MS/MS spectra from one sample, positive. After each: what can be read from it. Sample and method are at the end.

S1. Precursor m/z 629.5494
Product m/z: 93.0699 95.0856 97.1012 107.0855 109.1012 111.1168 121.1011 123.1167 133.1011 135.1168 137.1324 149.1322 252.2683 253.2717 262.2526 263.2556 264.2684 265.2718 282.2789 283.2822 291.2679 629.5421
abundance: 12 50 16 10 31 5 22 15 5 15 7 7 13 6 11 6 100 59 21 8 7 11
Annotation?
Likely inorganic or metal-containing ion. A better scan would help confirm this. Retention time: 3757 s.

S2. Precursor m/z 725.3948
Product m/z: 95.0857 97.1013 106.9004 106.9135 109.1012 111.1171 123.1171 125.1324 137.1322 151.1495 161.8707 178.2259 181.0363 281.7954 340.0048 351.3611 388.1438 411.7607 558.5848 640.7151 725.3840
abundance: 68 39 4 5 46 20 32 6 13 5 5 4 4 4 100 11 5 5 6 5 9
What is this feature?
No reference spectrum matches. Formula: undetermined. Small ions: 137.1322 C10H17+, 125.1324 C9H17+, 123.1171 C9H15+, 111.1171 C8H15+, 109.1012 C8H13+, 97.1013 C7H13+, 95.0857 C7H11+. Retention time: 3761 s.

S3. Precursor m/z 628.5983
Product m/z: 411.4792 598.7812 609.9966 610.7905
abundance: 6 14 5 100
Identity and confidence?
Ion formula C42H78NO2+; adduct and structure open. A better scan would help confirm this. Much of the strong signal is not assigned to this ion. Retention time: 3762 s.

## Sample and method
Organism: Homo sapiens
Instrument: LTQ Orbitrap Velos
Preparation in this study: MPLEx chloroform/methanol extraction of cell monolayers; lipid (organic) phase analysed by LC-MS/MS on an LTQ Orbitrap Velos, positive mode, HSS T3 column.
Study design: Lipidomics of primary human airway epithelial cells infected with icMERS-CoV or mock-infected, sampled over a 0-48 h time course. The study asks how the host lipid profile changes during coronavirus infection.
Sample metadata: time: 36 h; method: lipidomics LC-MS/MS positive mode, HSS T3 column, LTQ Orbitrap Velos; material: primary human airway epithelial cells; treatment: icMERS-CoV infection
Study: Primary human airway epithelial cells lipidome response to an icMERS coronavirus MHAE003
